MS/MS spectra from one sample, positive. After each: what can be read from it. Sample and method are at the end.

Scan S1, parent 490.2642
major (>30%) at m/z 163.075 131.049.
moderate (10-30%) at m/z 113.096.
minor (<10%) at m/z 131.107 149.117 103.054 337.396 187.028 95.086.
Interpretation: Fragments with one fitting formula: 131.107 C7H15O2+, 113.096 C7H13O+. Formula: undetermined. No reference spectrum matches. It comes off at 156 s.

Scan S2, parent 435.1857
major (>30%) at m/z 123.080 [C8H11O+].
moderate (10-30%) at m/z 435.182 [C19H31O11+ (precursor)] 73.029 [C3H5O2+] 141.091 [C8H13O2+] 95.086 [C7H11+].
minor (<10%) at m/z 115.039 [C5H7O3+] 337.392 97.029 [C5H5O2+] 57.034 [C3H5O+] 85.029 61.029 74.939 188.833.
Interpretation: Tentative composition C19H31O11+. (p = 0.87). It comes off at 164 s.

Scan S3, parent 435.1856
major (>30%) at m/z 123.080 [C8H11O+].
moderate (10-30%) at m/z 435.183 [C19H31O11+ (precursor)] 73.029 [C3H5O2+] 95.086 [C7H11+] 141.091 [C8H13O2+].
minor (<10%) at m/z 115.039 [C5H7O3+] 125.096 [C8H13O+] 97.029 [C5H5O2+] 337.385 85.029 57.034 337.350 126.852 61.029 154.833 117.881 55.055.
Interpretation: Tentative composition C19H31O11+. (p = 0.87). It comes off at 165 s.

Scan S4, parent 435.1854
major (>30%) at m/z 123.080 [C8H11O+] 435.183 [C19H31O11+ (precursor)].
moderate (10-30%) at m/z 73.029 [C3H5O2+] 141.091 [C8H13O2+] 95.086 [C7H11+].
minor (<10%) at m/z 115.039 [C5H7O3+] 85.029 [C4H5O2+] 57.034 97.029 125.096 337.318 337.358 69.034 61.029 67.055 97.065 127.039 123.959 133.049 93.070 267.123 307.798.
Interpretation: Tentative composition C19H31O11+. (p = 0.87). It comes off at 168 s.

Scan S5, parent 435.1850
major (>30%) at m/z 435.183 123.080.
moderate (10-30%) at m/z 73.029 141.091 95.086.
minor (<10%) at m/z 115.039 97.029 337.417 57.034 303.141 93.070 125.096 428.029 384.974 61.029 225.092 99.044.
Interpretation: Formula candidates: C19H31O11+ 0.72. Top candidate: [M+H]+ of C19H30O11. If C19H31O11+: fragments: 141.091 C8H13O2+, 123.080 C8H11O+, 115.039 C5H7O3+, 97.029 C5H5O2+, 95.086 C7H11+, 73.029 C3H5O2+. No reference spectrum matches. It comes off at 168 s.

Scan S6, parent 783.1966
major (>30%) at m/z 247.060 [C13H11O5+] 289.071 [C15H13O6+] 127.039 [C6H7O3+] 307.044.
moderate (10-30%) at m/z 289.035 [C14H9O7+] 271.061 [C15H11O5+] 163.039 [C9H7O3+] 139.039 [C7H7O3+] 337.391 171.029 [C7H7O5+] 315.049 [C16H11O7+] 123.045 [C7H7O2+] 745.742 261.076 [C14H13O5+] 423.070 [C22H15O9+].
minor (<10%) at m/z 291.049 [C14H11O7+] 427.997 135.044 [C8H7O2+] 96.938 377.314 133.905 84.018.
Interpretation: Tentative composition C34H39O21+. (p = 0.51). It comes off at 176 s.

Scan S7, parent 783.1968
major (>30%) at m/z 247.060 [C13H11O5+] 289.070 [C15H13O6+] 307.045 [C14H11O8+] 163.039 [C9H7O3+].
moderate (10-30%) at m/z 127.039 [C6H7O3+] 289.033 [C14H9O7+] 271.059 [C15H11O5+] 139.039 [C7H7O3+] 315.049 [C16H11O7+] 123.044 [C7H7O2+] 337.408 423.068 135.044 [C8H7O2+] 171.029 [C7H7O5+].
minor (<10%) at m/z 183.029 [C8H7O5+] 151.039 [C8H7O3+] 259.058 547.892 459.095 560.579 273.075 [C15H13O5+] 291.048.
Interpretation: Tentative composition C34H39O21+. (p = 0.51). It comes off at 177 s.

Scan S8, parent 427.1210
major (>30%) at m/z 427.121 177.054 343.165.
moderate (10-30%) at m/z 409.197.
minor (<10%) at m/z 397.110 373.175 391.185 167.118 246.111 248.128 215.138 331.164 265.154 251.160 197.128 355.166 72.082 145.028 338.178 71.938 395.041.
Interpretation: Tentative composition C17H24NaO11+. This ion alone may not settle the call. It comes off at 179 s.

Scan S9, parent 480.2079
major (>30%) at m/z 151.075 [C9H11O2+] 480.214.
moderate (10-30%) at m/z 85.029 [C4H5O2+] 115.039 [C5H7O3+] 145.049 [C6H9O4+] 337.385.
minor (<10%) at m/z 121.065 [C8H9O+] 127.039 [C6H7O3+] 73.029 [C3H5O2+] 53.041 57.960.
Interpretation: Tentatively Verbasoside, CC1OC(OC2C(O)C(CO)OC(OCCc3ccc(O)c(O)c3)C2O)C(O)C(O)C1O or a related isomer (C20H30O12, [M+NH4]+). This scan alone may not settle the call. (p = 0.67). It comes off at 189 s.
Chance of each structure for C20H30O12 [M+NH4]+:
  Forsythoside E, CC1OC(OCC2OC(OCCc3ccc(O)c(O)c3)C(O)C(O)C2O)C(O)C(O)C1O, p=0.15
  CC1OC(OC2C(OCCc3ccc(O)c(O)c3)OC(CO)C(O)C2O)C(O)C(O)C1O, p=0.08
  Verbasoside, CC1OC(OC2C(O)C(CO)OC(OCCc3ccc(O)c(O)c3)C2O)C(O)C(O)C1O, p=0.08
  other, p=0.69

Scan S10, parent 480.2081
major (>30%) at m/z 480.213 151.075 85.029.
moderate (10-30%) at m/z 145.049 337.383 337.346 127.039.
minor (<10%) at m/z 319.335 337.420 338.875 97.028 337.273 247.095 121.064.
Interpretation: Fragments with one fitting formula: 151.075 C9H11O2+, 145.049 C6H9O4+, 127.039 C6H7O3+, 121.064 C8H9O+, 97.028 C5H5O2+, 85.029 C4H5O2+. Formula: undetermined. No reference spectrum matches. It comes off at 190 s.

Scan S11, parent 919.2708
major (>30%) at m/z 303.049 [C15H11O7+] 465.101 [C21H21O12+].
moderate (10-30%) at m/z 85.029 [C4H5O2+].
minor (<10%) at m/z 71.050 [C4H7O+] 129.055 [C6H9O3+] 147.065 384.836 244.220 320.830.
Interpretation: Tentatively CC1OC(OCC2OC(OC3C(Oc4c(-c5ccc(O)c(O)c5)oc5cc(OC6OC(C)C(O)C(O)C6O)cc(O)c5c4=O)OC(CO)C(O)C3O)C(O)C(O)C2O)C(O)C(O)C1O or a related isomer (C39H50O25, [M+H]+). Class: Flavonoids. (p = 0.53). It comes off at 190 s.
Chance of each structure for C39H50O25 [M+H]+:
  CC1OC(OCC2OC(Oc3c(-c4ccc(O)c(O)c4)oc4cc(OC5OC(CO)C(O)C(O)C5O)cc(O)c4c3=O)C(OC3OC(C)C(O)C(O)C3O)C(O)C2O)C(O)C(O)C1O, p=0.24
  Quercetin 3-(glucosyl-(1->4)-rhamnoside) 7-rutinoside, CC1OC(OCC2OC(Oc3cc(O)c4c(=O)c(OC5OC(C)C(OC6OC(CO)C(O)C(O)C6O)C(O)C5O)c(-c5ccc(O)c(O)c5)oc4c3)C(O)C(O)C2O)C(O)C(O)C1O, p=0.14
  CC1OC(OCC2OC(OC3C(Oc4c(-c5ccc(O)c(O)c5)oc5cc(OC6OC(C)C(O)C(O)C6O)cc(O)c5c4=O)OC(CO)C(O)C3O)C(O)C(O)C2O)C(O)C(O)C1O, p=0.06
  other, p=0.56

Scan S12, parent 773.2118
major (>30%) at m/z 303.049 [C15H11O7+].
moderate (10-30%) at m/z 465.102 [C21H21O12+] 85.029 [C4H5O2+].
minor (<10%) at m/z 71.050 [C4H7O+] 129.055 [C6H9O3+] 91.039.
Interpretation: Likely formula C33H40O21 ([M+H]+, ion C33H41O21+). Class: Flavonoids. (p = 1.00). It comes off at 191 s.
Chance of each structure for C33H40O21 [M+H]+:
  CC1OC(OC2C(Oc3c(-c4ccc(O)c(O)c4)oc4cc(OC5OC(CO)C(O)C(O)C5O)cc(O)c4c3=O)OC(CO)C(O)C2O)C(O)C(O)C1O, p=0.08
  CC1OC(OCC2OC(Oc3c(-c4ccc(O)cc4)oc4cc(O)c(OC5OC(CO)C(O)C(O)C5O)c(O)c4c3=O)C(O)C(O)C2O)C(O)C(O)C1O, p=0.04
  CC1OC(OCC2OC(Oc3cc(O)c4c(=O)c(OC5OC(CO)C(O)C(O)C5O)c(-c5ccc(O)c(O)c5)oc4c3)C(O)C(O)C2O)C(O)C(O)C1O, p=0.03
  other, p=0.85

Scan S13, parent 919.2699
major (>30%) at m/z 303.049 [C15H11O7+] 465.102 [C21H21O12+].
moderate (10-30%) at m/z 85.029 [C4H5O2+].
minor (<10%) at m/z 129.055 [C6H9O3+] 71.050 [C4H7O+] 449.108 147.065 83.049 239.091 111.044 345.060 611.158.
Interpretation: Tentatively CC1OC(OCC2OC(OC3C(Oc4c(-c5ccc(O)c(O)c5)oc5cc(OC6OC(C)C(O)C(O)C6O)cc(O)c5c4=O)OC(CO)C(O)C3O)C(O)C(O)C2O)C(O)C(O)C1O or a related isomer (C39H50O25, [M+H]+). (p = 0.53). It comes off at 192 s.
Chance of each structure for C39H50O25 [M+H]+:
  CC1OC(OCC2OC(Oc3c(-c4ccc(O)c(O)c4)oc4cc(OC5OC(CO)C(O)C(O)C5O)cc(O)c4c3=O)C(OC3OC(C)C(O)C(O)C3O)C(O)C2O)C(O)C(O)C1O, p=0.24
  Quercetin 3-(glucosyl-(1->4)-rhamnoside) 7-rutinoside, CC1OC(OCC2OC(Oc3cc(O)c4c(=O)c(OC5OC(C)C(OC6OC(CO)C(O)C(O)C6O)C(O)C5O)c(-c5ccc(O)c(O)c5)oc4c3)C(O)C(O)C2O)C(O)C(O)C1O, p=0.14
  CC1OC(OCC2OC(OC3C(Oc4c(-c5ccc(O)c(O)c5)oc5cc(OC6OC(C)C(O)C(O)C6O)cc(O)c5c4=O)OC(CO)C(O)C3O)C(O)C(O)C2O)C(O)C(O)C1O, p=0.06
  other, p=0.56

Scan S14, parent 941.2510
major (>30%) at m/z 477.157 [C18H30NaO13+] 941.249 [C39H50NaO25+ (precursor)].
moderate (10-30%) at m/z 779.196 331.097 [C21H15O4+].
minor (<10%) at m/z 357.383 189.192.
Interpretation: Likely formula C39H50O25 ([M+Na]+, ion C39H50NaO25+). Class: Flavonoids. (p = 0.81). It comes off at 192 s.
Chance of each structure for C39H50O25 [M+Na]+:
  CC1OC(OCC2OC(Oc3c(-c4ccc(O)c(O)c4)oc4cc(OC5OC(CO)C(O)C(O)C5O)cc(O)c4c3=O)C(OC3OC(C)C(O)C(O)C3O)C(O)C2O)C(O)C(O)C1O, p=0.30
  other, p=0.70

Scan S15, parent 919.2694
major (>30%) at m/z 303.049 [C15H11O7+] 465.102 [C21H21O12+].
moderate (10-30%) at m/z 85.029 [C4H5O2+].
minor (<10%) at m/z 71.050 [C4H7O+] 129.054 [C6H9O3+] 413.086 147.065 127.039 83.050 345.059 239.092 111.044.
Interpretation: Tentatively CC1OC(OCC2OC(OC3C(Oc4c(-c5ccc(O)c(O)c5)oc5cc(OC6OC(C)C(O)C(O)C6O)cc(O)c5c4=O)OC(CO)C(O)C3O)C(O)C(O)C2O)C(O)C(O)C1O or a related isomer (C39H50O25, [M+H]+). (p = 0.53). It comes off at 193 s.
Chance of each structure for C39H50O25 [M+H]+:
  CC1OC(OCC2OC(Oc3c(-c4ccc(O)c(O)c4)oc4cc(OC5OC(CO)C(O)C(O)C5O)cc(O)c4c3=O)C(OC3OC(C)C(O)C(O)C3O)C(O)C2O)C(O)C(O)C1O, p=0.24
  Quercetin 3-(glucosyl-(1->4)-rhamnoside) 7-rutinoside, CC1OC(OCC2OC(Oc3cc(O)c4c(=O)c(OC5OC(C)C(OC6OC(CO)C(O)C(O)C6O)C(O)C5O)c(-c5ccc(O)c(O)c5)oc4c3)C(O)C(O)C2O)C(O)C(O)C1O, p=0.14
  CC1OC(OCC2OC(OC3C(Oc4c(-c5ccc(O)c(O)c5)oc5cc(OC6OC(C)C(O)C(O)C6O)cc(O)c5c4=O)OC(CO)C(O)C3O)C(O)C(O)C2O)C(O)C(O)C1O, p=0.06
  other, p=0.56

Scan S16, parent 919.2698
major (>30%) at m/z 303.049 [C15H11O7+] 465.102 [C21H21O12+].
moderate (10-30%) at m/z 85.029 [C4H5O2+].
minor (<10%) at m/z 129.054 [C6H9O3+] 71.050 [C4H7O+] 147.065 627.151 449.106 345.059 145.049 111.044 413.083 83.049 239.091 611.157.
Interpretation: Tentatively CC1OC(OCC2OC(OC3C(Oc4c(-c5ccc(O)c(O)c5)oc5cc(OC6OC(C)C(O)C(O)C6O)cc(O)c5c4=O)OC(CO)C(O)C3O)C(O)C(O)C2O)C(O)C(O)C1O or a related isomer (C39H50O25, [M+H]+). (p = 0.53). It comes off at 194 s.
Chance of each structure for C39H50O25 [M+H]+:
  CC1OC(OCC2OC(Oc3c(-c4ccc(O)c(O)c4)oc4cc(OC5OC(CO)C(O)C(O)C5O)cc(O)c4c3=O)C(OC3OC(C)C(O)C(O)C3O)C(O)C2O)C(O)C(O)C1O, p=0.24
  Quercetin 3-(glucosyl-(1->4)-rhamnoside) 7-rutinoside, CC1OC(OCC2OC(Oc3cc(O)c4c(=O)c(OC5OC(C)C(OC6OC(CO)C(O)C(O)C6O)C(O)C5O)c(-c5ccc(O)c(O)c5)oc4c3)C(O)C(O)C2O)C(O)C(O)C1O, p=0.14
  CC1OC(OCC2OC(OC3C(Oc4c(-c5ccc(O)c(O)c5)oc5cc(OC6OC(C)C(O)C(O)C6O)cc(O)c5c4=O)OC(CO)C(O)C3O)C(O)C(O)C2O)C(O)C(O)C1O, p=0.06
  other, p=0.56

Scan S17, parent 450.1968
major (>30%) at m/z 85.029 [C4H5O2+] 145.049 [C6H9O4+] 133.049 [C5H9O4+] 97.029 [C5H5O2+] 73.029 [C3H5O2+] 115.039 [C5H7O3+] 127.039 [C6H7O3+] 121.065 [C8H9O+] 288.058 217.086 [C13H13O3+] 163.060 [C6H11O5+].
moderate (10-30%) at m/z 330.150 187.075 [C12H11O2+] 450.193 [C19H32NO11+ (precursor)] 205.087 [C12H13O3+] 235.097 [C13H15O4+] 69.034 [C4H5O+] 175.076 [C11H11O2+] 287.055 241.071 [C11H13O6+] 259.082 [C11H15O7+ loss of C8H17NO4] 150.076 [C5H12NO4+].
Interpretation: Tentatively OCC1OC(OCCc2ccc(O)cc2)C(OC2OCC(O)C(O)C2O)C(O)C1O or a related isomer (C19H28O11, [M+NH4]+). Class: Organooxygen compounds. (p = 0.52). It comes off at 198 s.
Chance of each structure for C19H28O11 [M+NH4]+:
  OCC1OC(OCCc2ccc(O)cc2)C(OC2OCC(O)C(O)C2O)C(O)C1O, p=0.29
  OCCc1ccc(OC2OC(COC3OCC(O)C(O)C3O)C(O)C(O)C2O)cc1, p=0.09
  Oc1ccc(CCOC2OC(COC3OCC(O)C(O)C3O)C(O)C(O)C2O)cc1, p=0.08
  Darendoside A, OCC1OC(OCCc2ccc(O)cc2)C(OC2OCC(O)(CO)C2O)C(O)C1O, p=0.03
  other, p=0.51

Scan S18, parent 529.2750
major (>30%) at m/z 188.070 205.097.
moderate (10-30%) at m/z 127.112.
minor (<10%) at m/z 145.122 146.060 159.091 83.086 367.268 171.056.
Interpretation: Formula candidates: C25H41N2O10+ 0.71. If C25H41N2O10+: assigned ions: 205.097 C11H13N2O2+, 188.070 C11H10NO2+, 145.122 C8H17O2+, 127.112 C8H15O+. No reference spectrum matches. It comes off at 200 s.

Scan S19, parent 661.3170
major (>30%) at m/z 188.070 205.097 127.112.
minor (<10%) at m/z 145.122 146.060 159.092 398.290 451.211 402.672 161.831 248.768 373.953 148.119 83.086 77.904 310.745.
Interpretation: Fragments with one fitting formula: 145.122 C8H17O2+, 127.112 C8H15O+. Formula candidates: C30H49N2O14+ 0.34. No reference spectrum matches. It comes off at 200 s.

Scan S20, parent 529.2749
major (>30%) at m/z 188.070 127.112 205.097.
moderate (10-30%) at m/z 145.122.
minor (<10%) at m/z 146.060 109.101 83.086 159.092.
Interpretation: Formula candidates: C25H41N2O10+ 0.77. If C25H41N2O10+: assigned ions: 205.097 C11H13N2O2+, 188.070 C11H10NO2+, 146.060 C9H8NO+, 145.122 C8H17O2+, 127.112 C8H15O+. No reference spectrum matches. It comes off at 201 s.

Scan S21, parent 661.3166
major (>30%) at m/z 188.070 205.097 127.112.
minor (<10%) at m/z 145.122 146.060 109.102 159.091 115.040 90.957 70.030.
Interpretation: Fragments with one fitting formula: 145.122 C8H17O2+, 127.112 C8H15O+. Formula candidates: C30H49N2O14+ 0.36. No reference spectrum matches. It comes off at 202 s.

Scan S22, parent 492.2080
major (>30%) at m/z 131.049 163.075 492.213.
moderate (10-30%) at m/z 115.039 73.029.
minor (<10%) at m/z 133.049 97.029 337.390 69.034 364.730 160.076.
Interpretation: Fragments with one fitting formula: 133.049 C5H9O4+, 115.039 C5H7O3+. Formula candidates: C21H34NO12+ 0.24. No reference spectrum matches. It comes off at 206 s.

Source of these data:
Sample origin: Sarcococca ruscifolia
MS platform: Orbitrap Fusion
This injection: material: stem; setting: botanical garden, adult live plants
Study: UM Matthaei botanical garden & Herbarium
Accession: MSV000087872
